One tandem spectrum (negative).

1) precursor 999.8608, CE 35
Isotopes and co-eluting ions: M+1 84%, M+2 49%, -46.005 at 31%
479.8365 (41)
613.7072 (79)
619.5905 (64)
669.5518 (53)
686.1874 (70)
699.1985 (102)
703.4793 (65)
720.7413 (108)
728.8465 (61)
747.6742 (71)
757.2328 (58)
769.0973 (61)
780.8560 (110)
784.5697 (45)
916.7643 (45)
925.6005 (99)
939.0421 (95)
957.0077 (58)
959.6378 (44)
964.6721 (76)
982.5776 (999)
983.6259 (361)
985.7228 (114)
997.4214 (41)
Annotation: Best ion formula, uncertain: C63H115O8-. Much of the strong signal is not assigned to this ion. Retention 104.5 min.

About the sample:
Listed for the study as a whole: Petroselinum crispum, blank sample
Mass spectrometer: LTQ-FT (Thermo Fisher Scientific)
Sample: treatment: greenhouse grown; organism: Petroselinum crispum; tissue: shoot; cultivar: Paramount
Study: LC-MS analysis of parsley
Accession: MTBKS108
